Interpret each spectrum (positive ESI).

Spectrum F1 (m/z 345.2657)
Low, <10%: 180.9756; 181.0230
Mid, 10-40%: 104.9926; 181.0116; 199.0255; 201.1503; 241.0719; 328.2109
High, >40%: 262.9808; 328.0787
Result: Ion formula probably C19H37O5+. Much of the strong signal is not assigned to this ion. Elutes at 11.3 min.

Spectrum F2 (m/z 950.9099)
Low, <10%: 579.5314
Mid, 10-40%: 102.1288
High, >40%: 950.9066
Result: Ion formula probably C60H120NO6+. Confidence 0.77. Elutes at 11.0 min.
Assigned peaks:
- m/z 579.5314 C37H71O4+
- m/z 950.9066 C60H120NO6+ precursor

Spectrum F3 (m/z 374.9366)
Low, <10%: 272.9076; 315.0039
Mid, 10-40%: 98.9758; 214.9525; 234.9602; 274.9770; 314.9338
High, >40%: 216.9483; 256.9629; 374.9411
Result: Likely inorganic or metal-containing ion. Confidence 0.80. Elutes at 18.2 min.

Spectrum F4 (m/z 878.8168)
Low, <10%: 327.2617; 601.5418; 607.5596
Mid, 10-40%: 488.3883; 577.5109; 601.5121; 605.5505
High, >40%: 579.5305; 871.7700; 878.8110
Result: Ion formula probably C55H108NO6+. Elutes at 10.9 min.

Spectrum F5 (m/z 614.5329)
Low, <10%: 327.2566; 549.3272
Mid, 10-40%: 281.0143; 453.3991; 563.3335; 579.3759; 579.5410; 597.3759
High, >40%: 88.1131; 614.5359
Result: Low-mass fragments fit 88.1131 C5H14N+. No confident formula. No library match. Elutes at 11.2 min.

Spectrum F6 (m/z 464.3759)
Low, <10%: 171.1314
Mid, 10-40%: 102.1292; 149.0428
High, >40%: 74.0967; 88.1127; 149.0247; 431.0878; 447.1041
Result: Low-mass fragments fit 88.1127 C5H14N+, 74.0967 C4H12N+. No confident formula. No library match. Elutes at 11.4 min.

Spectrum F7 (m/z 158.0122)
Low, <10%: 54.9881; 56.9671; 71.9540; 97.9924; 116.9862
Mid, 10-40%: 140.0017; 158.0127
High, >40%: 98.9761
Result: Likely inorganic or metal-containing ion. Confidence 0.80. Elutes at 18.0 min.

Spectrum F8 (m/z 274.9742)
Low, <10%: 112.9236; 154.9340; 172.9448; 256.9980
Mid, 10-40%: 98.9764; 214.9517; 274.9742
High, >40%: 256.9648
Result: Likely inorganic or metal-containing ion. Confidence 0.80. Elutes at 18.0 min.

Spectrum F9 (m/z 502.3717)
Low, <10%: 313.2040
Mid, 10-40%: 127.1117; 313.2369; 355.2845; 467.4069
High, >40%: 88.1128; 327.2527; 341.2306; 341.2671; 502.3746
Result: Ion formula probably C27H52NO7+. Confidence 0.61. Elutes at 12.8 min.
Assigned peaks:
- m/z 127.1117 C8H15O+
- m/z 313.2369 C18H33O4+
- m/z 327.2527 C19H35O4+
- m/z 341.2306 C19H33O5+
- m/z 341.2671 C20H37O4+
- m/z 355.2845 C21H39O4+
- m/z 502.3746 C27H52NO7+ precursor

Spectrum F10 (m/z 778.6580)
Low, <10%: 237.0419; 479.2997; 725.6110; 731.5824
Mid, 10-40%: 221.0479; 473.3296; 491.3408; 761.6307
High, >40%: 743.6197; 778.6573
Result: Mass differences fit NH3 to 761.6307, H2O + NH3 to 743.6197. No confident formula. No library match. Elutes at 13.7 min.

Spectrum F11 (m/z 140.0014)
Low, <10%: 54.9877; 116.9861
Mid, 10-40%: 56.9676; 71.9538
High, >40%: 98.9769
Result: Likely inorganic or metal-containing ion. Confidence 0.80. Elutes at 18.0 min.

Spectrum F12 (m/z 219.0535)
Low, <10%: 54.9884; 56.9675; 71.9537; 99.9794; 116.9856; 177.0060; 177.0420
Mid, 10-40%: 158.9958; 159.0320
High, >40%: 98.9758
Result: Likely metal adduct ion. Confidence 0.60. Elutes at 18.3 min.

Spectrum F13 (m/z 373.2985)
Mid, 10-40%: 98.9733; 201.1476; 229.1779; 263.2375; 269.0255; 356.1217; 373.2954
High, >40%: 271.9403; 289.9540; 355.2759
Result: No confident formula. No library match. Elutes at 11.3 min.

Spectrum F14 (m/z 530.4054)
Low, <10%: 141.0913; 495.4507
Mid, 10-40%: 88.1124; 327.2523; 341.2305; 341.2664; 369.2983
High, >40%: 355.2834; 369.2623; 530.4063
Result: Ion formula probably C29H56NO7+. Confidence 0.74. Elutes at 12.7 min.
Assigned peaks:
- m/z 141.0913 C8H13O2+
- m/z 327.2523 C19H35O4+
- m/z 341.2305 C19H33O5+
- m/z 355.2834 C21H39O4+
- m/z 369.2623 C21H37O5+
- m/z 369.2983 C22H41O4+
- m/z 530.4063 C29H56NO7+ precursor

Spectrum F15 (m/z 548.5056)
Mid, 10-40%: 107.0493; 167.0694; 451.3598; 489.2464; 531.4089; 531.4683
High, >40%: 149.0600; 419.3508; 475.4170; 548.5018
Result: [M+NH4]+ of C35H62O3; probably Irganox 1076, CCCCCCCCCCCCCCCCCCOC(=O)CCc1cc(C(C)(C)C)c(O)c(C(C)(C)C)c1 or a near isomer. Confidence 0.86. Elutes at 11.1 min.
Candidates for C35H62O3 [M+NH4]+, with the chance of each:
- Irganox 1076, CCCCCCCCCCCCCCCCCCOC(=O)CCc1cc(C(C)(C)C)c(O)c(C(C)(C)C)c1 (39%)
- not listed (61%)
Assigned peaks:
- m/z 107.0493 C7H7O+
- m/z 149.0600 C9H9O2+
- m/z 167.0694 C9H11O3+
- m/z 419.3508 C27H47O3+
- m/z 475.4170 C31H55O3+ (C4H11N lost)
- m/z 548.5018 C35H66NO3+ precursor

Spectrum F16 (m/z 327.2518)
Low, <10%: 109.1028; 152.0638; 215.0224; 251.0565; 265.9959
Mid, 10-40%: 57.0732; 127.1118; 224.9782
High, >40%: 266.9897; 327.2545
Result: Ion formula probably C19H35O4+. Possibly formed in the source. Elutes at 11.3 min.

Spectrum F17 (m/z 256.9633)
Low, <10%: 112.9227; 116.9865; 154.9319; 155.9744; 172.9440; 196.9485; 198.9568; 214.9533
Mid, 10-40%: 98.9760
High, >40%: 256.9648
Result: Likely inorganic or metal-containing ion. Confidence 0.80. Elutes at 17.7 min.

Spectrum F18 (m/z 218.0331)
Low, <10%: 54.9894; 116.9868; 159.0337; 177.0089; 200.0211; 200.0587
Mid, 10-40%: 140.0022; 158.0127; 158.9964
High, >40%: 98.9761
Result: Probably not a sample metabolite as such: calcium adduct ion, CaC6H12NO5+. Confidence 0.62. Elutes at 18.0 min.

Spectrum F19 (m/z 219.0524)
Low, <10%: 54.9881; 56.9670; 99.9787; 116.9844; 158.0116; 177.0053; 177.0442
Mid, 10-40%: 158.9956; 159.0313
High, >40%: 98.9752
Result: Likely metal adduct ion. Confidence 0.60. Elutes at 11.7 min.

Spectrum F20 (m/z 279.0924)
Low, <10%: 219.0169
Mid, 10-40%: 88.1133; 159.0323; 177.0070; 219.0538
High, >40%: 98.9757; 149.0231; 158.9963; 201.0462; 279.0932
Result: The ion is C18H16OP+. Much of the strong signal is not assigned to this ion. Elutes at 17.9 min.

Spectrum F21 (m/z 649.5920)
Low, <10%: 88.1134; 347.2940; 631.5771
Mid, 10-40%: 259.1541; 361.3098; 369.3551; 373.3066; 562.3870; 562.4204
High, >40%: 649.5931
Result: The ion is C45H77O2+. This scan alone may not settle the call. Elutes at 10.9 min.

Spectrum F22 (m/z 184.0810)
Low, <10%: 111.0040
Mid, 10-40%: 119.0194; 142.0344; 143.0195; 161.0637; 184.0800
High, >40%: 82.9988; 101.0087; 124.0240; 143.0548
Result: Mass differences fit C3H6 to 142.0344. No confident formula. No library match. Elutes at 18.3 min.

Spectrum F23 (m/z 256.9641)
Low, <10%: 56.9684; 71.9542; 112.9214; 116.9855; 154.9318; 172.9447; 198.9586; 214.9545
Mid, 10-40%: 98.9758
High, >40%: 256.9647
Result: Likely inorganic or metal-containing ion. Confidence 0.80. Elutes at 18.3 min.

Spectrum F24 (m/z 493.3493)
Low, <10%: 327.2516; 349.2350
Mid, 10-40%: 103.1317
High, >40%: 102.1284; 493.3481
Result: Ion formula probably C27H50NaO6+. Another ion of the same compound would help confirm this. Much of the strong signal is not assigned to this ion. Elutes at 11.2 min.

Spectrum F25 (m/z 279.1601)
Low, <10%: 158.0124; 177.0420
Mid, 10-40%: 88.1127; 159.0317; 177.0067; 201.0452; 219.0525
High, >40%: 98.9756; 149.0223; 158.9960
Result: Probably not a sample metabolite as such: calcium adduct ion, CaC10H27N2O4+. Confidence 0.73. Elutes at 11.1 min.

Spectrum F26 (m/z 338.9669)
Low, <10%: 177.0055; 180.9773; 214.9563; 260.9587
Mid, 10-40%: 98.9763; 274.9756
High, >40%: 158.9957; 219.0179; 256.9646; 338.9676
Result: Likely inorganic or metal-containing ion. Confidence 0.80. Elutes at 18.3 min.

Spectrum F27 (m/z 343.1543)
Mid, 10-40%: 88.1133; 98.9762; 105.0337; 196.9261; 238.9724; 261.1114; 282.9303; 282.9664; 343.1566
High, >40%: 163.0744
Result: [M+H]+ of C20H22O5; probably Di(propylene glycol) dibenzoate, CC(COCC(C)OC(=O)c1ccccc1)OC(=O)c1ccccc1 or a near isomer. Elutes at 15.8 min.

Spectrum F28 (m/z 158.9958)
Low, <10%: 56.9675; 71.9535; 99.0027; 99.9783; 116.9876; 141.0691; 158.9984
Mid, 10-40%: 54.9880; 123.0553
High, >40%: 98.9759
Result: Likely inorganic or metal-containing ion. Confidence 0.80. Elutes at 18.0 min.

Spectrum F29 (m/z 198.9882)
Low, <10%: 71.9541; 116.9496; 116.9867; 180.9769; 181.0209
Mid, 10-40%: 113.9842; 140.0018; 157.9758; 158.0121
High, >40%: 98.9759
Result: Likely inorganic or metal-containing ion. Confidence 0.80. Elutes at 18.1 min.

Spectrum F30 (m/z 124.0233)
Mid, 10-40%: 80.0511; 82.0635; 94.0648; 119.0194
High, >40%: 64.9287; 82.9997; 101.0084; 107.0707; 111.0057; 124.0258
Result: No confident formula. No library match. Elutes at 18.3 min.

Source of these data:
Method: positive mode
Run type: pooled QC
Dataset: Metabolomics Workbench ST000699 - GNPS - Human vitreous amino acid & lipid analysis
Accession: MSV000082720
